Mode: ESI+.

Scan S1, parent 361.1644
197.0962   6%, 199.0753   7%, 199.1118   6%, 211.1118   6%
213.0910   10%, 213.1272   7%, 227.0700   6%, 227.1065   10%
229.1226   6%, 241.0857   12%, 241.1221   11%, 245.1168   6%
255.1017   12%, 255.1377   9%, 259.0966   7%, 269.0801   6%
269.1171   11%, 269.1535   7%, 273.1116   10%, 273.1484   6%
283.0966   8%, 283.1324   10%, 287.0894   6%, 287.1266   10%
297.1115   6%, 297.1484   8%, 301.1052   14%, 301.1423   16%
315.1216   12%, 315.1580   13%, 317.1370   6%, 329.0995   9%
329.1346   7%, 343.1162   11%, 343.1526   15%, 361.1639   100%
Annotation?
Composition C20H25O6+; not identified further. A better scan would help confirm this. Retention 8.1 min.

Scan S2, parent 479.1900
95.0497   6% "C6H7O+", 109.0652   5% "C7H9O+", 115.0390   4% "C5H7O3+", 151.0755   5% "C9H11O2+"
153.0542   4% "C8H9O3+", 159.0809   5% "C11H11O+", 161.0966   5% "C11H13O+", 163.0755   5% "C10H11O2+"
175.1116   5% "C12H15O+", 181.0862   4% "C10H13O3+", 181.1018   4% "C14H13+", 187.1125   4% "C13H15O+"
197.0956   5%, 199.1117   5% "C14H15O+", 201.0911   5% "C13H13O2+", 205.0856   6% "C12H13O3+"
217.0859   4% "C13H13O3+", 223.1118   5% "C16H15O+", 253.0865   5% "C16H13O3+", 269.1167   5%
285.1119   4%, 295.0954   4%, 303.3457   6%, 309.1114   5%
309.1488   5% "C20H21O3+", 313.1064   5%, 313.1423   5%, 325.1444   4% "C20H21O4+"
327.1216   5%, 355.1170   6%, 387.1426   5%, 394.3864   4%
447.1273   9%, 447.1675   5% "C23H27O9+ (CH4O lost)", 461.1805   12% "C24H29O9+ (H2O lost)", 479.1900   100% "C24H31O10+ (precursor)"
Annotation?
Tentative composition C24H31O10+. A better scan would help confirm this. Confidence 0.63. Retention 8.1 min.

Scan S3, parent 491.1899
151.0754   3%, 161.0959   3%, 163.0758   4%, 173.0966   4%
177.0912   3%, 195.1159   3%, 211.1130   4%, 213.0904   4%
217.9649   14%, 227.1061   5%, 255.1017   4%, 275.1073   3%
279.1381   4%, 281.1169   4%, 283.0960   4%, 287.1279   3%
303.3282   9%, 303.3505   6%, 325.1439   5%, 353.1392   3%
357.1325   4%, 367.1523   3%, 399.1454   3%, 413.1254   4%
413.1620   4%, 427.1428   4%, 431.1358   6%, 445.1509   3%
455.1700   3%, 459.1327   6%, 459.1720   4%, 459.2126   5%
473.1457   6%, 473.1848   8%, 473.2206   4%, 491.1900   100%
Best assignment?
Tentative composition C25H31O10+. A better scan would help confirm this. Retention 8.1 min.

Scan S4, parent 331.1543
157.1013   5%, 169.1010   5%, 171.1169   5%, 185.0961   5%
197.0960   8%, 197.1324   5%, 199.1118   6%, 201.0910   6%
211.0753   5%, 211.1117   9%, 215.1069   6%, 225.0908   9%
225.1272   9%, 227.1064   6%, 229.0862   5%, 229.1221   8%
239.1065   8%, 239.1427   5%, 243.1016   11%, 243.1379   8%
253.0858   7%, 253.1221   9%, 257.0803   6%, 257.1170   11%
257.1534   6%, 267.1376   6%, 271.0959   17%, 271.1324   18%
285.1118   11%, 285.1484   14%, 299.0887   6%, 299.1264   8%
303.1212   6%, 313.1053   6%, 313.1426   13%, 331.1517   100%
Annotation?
Neutral losses: C5H8O4 to 199.1118, C6H10O4 to 185.0961, C6H10O5 to 169.1010. Low-mass fragments fit 171.1169 C13H15+, 157.1013 C12H13+. Retention 8.2 min.

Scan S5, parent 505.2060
67.0549   5% "C5H7+", 97.0654   5% "C6H9O+", 109.0654   7% "C7H9O+", 121.1014   5% "C9H13+"
149.0965   5% "C10H13O+", 161.0964   8% "C11H13O+", 171.1170   5% "C13H15+", 173.0961   7% "C12H13O+"
187.0756   7% "C12H11O2+", 189.0910   6% "C12H13O2+", 191.0708   5% "C11H11O3+", 201.0911   6% "C13H13O2+"
205.0862   5% "C12H13O3+", 211.1123   5% "C15H15O+", 215.1064   6% "C14H15O2+", 217.0862   6% "C13H13O3+"
217.8730   13%, 225.1279   5% "C16H17O+", 241.1219   5%, 263.1059   5%
281.1177   6% "C18H17O3+", 293.1164   6%, 303.3268   9%, 303.3481   11%
325.1067   5%, 325.1429   5%, 363.1581   5%, 427.1394   5% "C23H23O8+ (C3H10O2 lost)"
445.1504   6% "C23H25O9+ (C3H8O lost)", 455.1367   5%, 461.1782   7%, 469.1839   7%
487.1617   10%, 487.1990   9% "C26H31O9+ (H2O lost)", 487.2357   6%, 505.2057   100% "C26H33O10+ (precursor)"
Which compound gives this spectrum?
Tentative composition C26H33O10+. Confidence 0.58. Retention 8.2 min.

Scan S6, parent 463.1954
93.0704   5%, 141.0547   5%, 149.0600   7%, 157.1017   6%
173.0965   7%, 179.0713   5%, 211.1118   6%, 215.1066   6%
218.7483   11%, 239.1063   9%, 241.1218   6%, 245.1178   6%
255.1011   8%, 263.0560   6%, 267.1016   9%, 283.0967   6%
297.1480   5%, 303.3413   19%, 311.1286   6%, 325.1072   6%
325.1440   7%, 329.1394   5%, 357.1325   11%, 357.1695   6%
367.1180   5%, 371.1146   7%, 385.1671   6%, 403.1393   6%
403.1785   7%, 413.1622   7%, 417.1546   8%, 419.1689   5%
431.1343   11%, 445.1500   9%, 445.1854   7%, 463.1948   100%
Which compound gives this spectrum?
Neutral losses: H2O to 445.1854, C2H6O to 417.1546. Low-mass fragments fit 157.1017 C12H13+, 93.0704 C7H9+. Retention 8.2 min.

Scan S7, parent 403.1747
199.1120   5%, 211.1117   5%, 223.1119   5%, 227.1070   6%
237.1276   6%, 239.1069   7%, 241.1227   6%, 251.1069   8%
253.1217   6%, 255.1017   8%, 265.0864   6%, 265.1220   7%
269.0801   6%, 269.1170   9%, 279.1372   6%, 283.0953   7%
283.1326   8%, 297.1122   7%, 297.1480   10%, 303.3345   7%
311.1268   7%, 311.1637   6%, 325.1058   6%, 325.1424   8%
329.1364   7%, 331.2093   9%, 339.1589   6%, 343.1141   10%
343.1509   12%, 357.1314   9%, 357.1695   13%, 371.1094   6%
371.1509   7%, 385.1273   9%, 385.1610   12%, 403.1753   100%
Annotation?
Composition C22H27O7+; not identified further. A better scan would help confirm this. Retention 8.2 min.

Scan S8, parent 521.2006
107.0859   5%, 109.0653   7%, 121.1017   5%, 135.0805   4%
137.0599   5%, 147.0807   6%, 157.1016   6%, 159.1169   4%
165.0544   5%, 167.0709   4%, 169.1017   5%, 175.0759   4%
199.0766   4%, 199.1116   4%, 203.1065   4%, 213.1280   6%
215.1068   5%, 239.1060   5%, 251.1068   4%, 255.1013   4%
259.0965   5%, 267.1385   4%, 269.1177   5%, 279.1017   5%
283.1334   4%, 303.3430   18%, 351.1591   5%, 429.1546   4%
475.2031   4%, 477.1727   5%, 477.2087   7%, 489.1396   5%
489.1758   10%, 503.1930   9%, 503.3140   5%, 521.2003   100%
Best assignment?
Neutral losses: H2O to 503.1930, CH4O to 489.1758. Low-mass fragments fit 169.1017 C13H13+, 159.1169 C12H15+, 157.1016 C12H13+, 121.1017 C9H13+, 109.0653 C7H9O+, 107.0859 C8H11+. Retention 8.2 min.

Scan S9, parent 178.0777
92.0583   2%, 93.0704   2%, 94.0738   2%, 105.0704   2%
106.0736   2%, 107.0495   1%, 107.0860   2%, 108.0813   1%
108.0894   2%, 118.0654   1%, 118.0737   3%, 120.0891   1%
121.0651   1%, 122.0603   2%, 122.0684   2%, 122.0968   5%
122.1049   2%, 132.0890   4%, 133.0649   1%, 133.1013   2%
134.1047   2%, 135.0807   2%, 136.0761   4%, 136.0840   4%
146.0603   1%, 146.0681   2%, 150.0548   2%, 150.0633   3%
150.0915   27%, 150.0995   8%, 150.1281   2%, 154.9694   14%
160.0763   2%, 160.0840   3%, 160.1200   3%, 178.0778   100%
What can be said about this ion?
No annotation. Retention 8.2 min.

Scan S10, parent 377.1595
197.0963   7% "C14H13O+", 199.1122   6% "C14H15O+", 201.0915   6% "C13H13O2+", 211.1114   7%
213.0914   5% "C14H13O2+", 215.1071   8% "C14H15O2+", 218.9907   6%, 225.1279   6% "C16H17O+"
227.1072   6% "C15H15O2+", 229.0862   5% "C14H13O3+", 229.1219   7%, 239.1071   8% "C16H15O2+"
243.1020   9% "C15H15O3+", 243.1384   7% "C16H19O2+", 253.1226   6% "C17H17O2+", 257.0809   7% "C15H13O4+"
257.1165   8%, 271.0959   7%, 271.1332   9% "C17H19O3+", 281.1179   5% "C18H17O3+ (C2H8O4 lost)"
285.1117   7%, 289.1070   6% "C16H17O5+ (C4H8O2 lost)", 299.0895   6%, 299.1272   10%
303.1226   6% "C17H19O5+ (C3H6O2 lost)", 303.3343   6%, 313.1439   6% "C19H21O4+ (CH2O2 + H2O lost)", 317.1003   11%
317.1385   12% "C18H21O5+ (C2H4O2 lost)", 327.1234   6% "C19H19O5+ (CH6O2 lost)", 331.1516   8%, 345.0933   6%
345.1344   8% "C19H21O6+ (CH4O lost)", 359.1467   13%, 359.2323   10%, 377.1594   100% "C20H25O7+ (precursor)"
Best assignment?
C20H25O7+; most likely C20H24O7 as [M+H]+. No structure assigned. Confidence 0.84. Retention 8.2 min.

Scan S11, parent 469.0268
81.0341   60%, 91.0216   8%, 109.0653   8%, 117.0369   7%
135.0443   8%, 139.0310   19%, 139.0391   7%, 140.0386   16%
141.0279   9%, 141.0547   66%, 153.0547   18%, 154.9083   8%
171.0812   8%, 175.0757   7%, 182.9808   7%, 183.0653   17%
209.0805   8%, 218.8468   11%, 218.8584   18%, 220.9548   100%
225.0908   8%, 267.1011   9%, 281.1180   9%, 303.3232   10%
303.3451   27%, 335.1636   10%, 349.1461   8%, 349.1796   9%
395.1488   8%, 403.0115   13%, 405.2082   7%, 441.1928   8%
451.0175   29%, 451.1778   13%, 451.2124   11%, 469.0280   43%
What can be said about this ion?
Neutral losses: H2O to 451.0175. Low-mass fragments fit 139.0391 C7H7O3+, 109.0653 C7H9O+, 81.0341 C5H5O+. Retention 8.2 min.

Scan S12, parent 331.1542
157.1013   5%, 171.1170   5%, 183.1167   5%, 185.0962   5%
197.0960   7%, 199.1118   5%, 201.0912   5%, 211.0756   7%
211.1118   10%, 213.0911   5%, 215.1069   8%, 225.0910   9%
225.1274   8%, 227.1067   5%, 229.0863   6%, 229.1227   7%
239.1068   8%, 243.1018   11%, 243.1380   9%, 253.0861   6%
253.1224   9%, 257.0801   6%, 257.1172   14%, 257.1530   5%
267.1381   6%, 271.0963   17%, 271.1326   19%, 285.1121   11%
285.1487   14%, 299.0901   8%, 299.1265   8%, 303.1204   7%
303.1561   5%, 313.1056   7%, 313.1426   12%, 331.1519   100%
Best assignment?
Neutral losses: CH2O2 to 285.1487, CH2O2 + H2O to 267.1381, C5H8O4 to 199.1118, C6H10O4 to 185.0962. Low-mass fragments fit 171.1170 C13H15+, 157.1013 C12H13+. Retention 8.2 min.

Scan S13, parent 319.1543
157.1014   6% "C12H13+", 171.0804   6% "C12H11O+", 171.1169   8% "C13H15+", 173.0961   7% "C12H13O+"
185.0963   9% "C13H13O+", 185.1326   5% "C14H17+", 187.1118   6% "C13H15O+", 189.0911   6% "C12H13O2+"
199.0754   10% "C13H11O2+", 199.1118   10% "C14H15O+", 203.1068   7% "C13H15O2+", 213.0910   12% "C14H13O2+"
213.1274   10% "C15H17O+", 215.1068   8% "C14H15O2+", 217.0862   8% "C13H13O3+", 217.1223   5% "C14H17O2+"
227.0703   6%, 227.1067   10% "C15H15O2+ (C3H8O3 lost)", 231.1015   11% "C14H15O3+ (C4H8O2 lost)", 231.1380   6% "C15H19O2+ (C3H4O3 lost)"
241.0861   9% "C15H13O3+ (C3H10O2 lost)", 241.1224   8% "C16H17O2+ (C2H6O3 lost)", 245.0813   8% "C14H13O4+ (C4H10O lost)", 245.1176   12% "C15H17O3+ (C3H6O2 lost)"
255.1380   7% "C17H19O2+ (CH2O2 + H2O lost)", 259.0963   19% "C15H15O4+ (C3H8O lost)", 259.1329   18% "C16H19O3+ (C2H4O2 lost)", 273.1118   12%
273.1483   13%, 287.0896   9%, 287.1259   7%, 291.1390   5%
301.1052   7%, 301.1422   14%, 304.0475   31%, 319.1536   100% "C18H23O5+ (precursor)"
What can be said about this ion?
Composition C18H23O5+; not identified further. Confidence 1.00. Retention 8.3 min.

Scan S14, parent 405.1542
147.0803   46% "C10H11O+", 159.0807   45% "C11H11O+", 187.1119   46% "C13H15O+", 201.0915   51% "C13H13O2+"
205.0860   43% "C12H13O3+", 213.0912   72% "C14H13O2+", 217.1225   45% "C14H17O2+", 225.0913   46% "C15H13O2+"
227.1069   58% "C15H15O2+", 229.0865   44% "C14H13O3+", 231.1018   52% "C14H15O3+", 241.0865   52% "C15H13O3+"
241.1228   61% "C16H17O2+", 255.1018   55% "C16H15O3+", 259.0968   46% "C15H15O4+", 259.1329   49% "C16H19O3+"
269.1174   73% "C17H17O3+", 283.1330   76% "C18H19O3+", 287.0913   57% "C16H15O5+", 287.1274   54%
297.1128   66% "C18H17O4+", 301.1075   53% "C17H17O5+", 301.1434   75% "C18H21O4+", 303.3277   67%
303.3490   52%, 311.1271   53%, 315.1235   53% "C18H19O5+ (C3H6O3 lost)", 329.1005   44%
329.1383   84% "C19H21O5+ (C2H4O3 lost)", 333.1317   49%, 347.1116   70%, 347.1294   47%
347.1493   66% "C19H23O6+ (C2H2O2 lost)", 375.1448   47% "C20H23O7+ (CH2O lost)", 389.1561   100%, 389.2813   51%
What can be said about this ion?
Tentative composition C21H25O8+. Confidence 0.57. Retention 8.3 min.
Possible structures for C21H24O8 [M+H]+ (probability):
- C=C(C)C(=O)OC1C(OC(C)=O)C(C=O)=CCCC(CO)=CC2OC(=O)C(=C)C21 0.18
- C=C(C)C(=O)OC1CC(C)=C2C(=O)C=C(CO)C2C2OC(=O)C(C)(OC(C)=O)C12 0.05
- something else 0.77

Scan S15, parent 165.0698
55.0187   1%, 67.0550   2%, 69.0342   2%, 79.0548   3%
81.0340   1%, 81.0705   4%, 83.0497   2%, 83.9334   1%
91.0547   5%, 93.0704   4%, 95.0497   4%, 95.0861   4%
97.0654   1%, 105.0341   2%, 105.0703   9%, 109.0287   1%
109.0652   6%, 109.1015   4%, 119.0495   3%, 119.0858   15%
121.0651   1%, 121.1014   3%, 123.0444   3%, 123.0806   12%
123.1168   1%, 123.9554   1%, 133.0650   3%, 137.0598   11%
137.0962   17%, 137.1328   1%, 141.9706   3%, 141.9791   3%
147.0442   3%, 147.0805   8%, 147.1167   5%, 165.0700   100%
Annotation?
Low-mass fragments fit 91.0547 C7H7+. Often a marker: 91.0547 (benzyl or tropylium); isomers are possible. Retention 8.3 min.

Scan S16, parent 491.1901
109.0654   6% "C7H9O+", 110.0969   9%, 125.0603   4% "C7H9O2+", 135.0805   4% "C9H11O+"
139.0392   4% "C7H7O3+", 161.0596   4% "C10H9O2+", 163.0754   4% "C10H11O2+", 173.0967   3% "C12H13O+"
177.0913   4% "C11H13O2+", 217.0852   3% "C11H14NaO3+", 219.2414   7%, 283.0981   4%
287.1270   4% "C15H20NaO4+", 293.1179   3%, 295.1324   4% "C17H20NaO3+", 303.3415   9%
307.1325   5% "C18H20NaO3+", 323.1283   4% "C20H19O4+", 325.1431   4% "C18H22NaO4+", 353.1382   4%
367.1554   4% "C22H23O5+", 385.1651   3% "C22H25O6+", 413.1260   3%, 413.1607   4% "C23H25O7+ (H7NaO3 lost)"
431.1390   3%, 431.1732   4% "C23H27O8+ (H5NaO2 lost)", 445.1492   3% "C21H26NaO9+ (C2H6O lost)", 445.1874   5%
447.1993   5% "C22H32NaO8+ (CO2 lost)", 455.1693   3%, 459.1681   4%, 473.1430   5%
473.1809   7% "C23H30NaO9+ (H2O lost)", 473.2189   3%, 473.3075   5%, 491.1899   100% "C23H32NaO10+ (precursor)"
Best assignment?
Tentative composition C23H32NaO10+. A better scan would help confirm this. Confidence 0.67. Retention 8.3 min.

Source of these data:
Listed for the study as a whole: Synechococcus, environmental samples
Instrument: Orbitrap QExactive HF
Preparation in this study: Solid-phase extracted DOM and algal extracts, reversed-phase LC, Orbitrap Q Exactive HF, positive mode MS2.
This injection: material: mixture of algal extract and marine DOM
Project: DOM Interlab-LCMS 2021 - lab15
Keywords: DOM, Interlab Study
MassIVE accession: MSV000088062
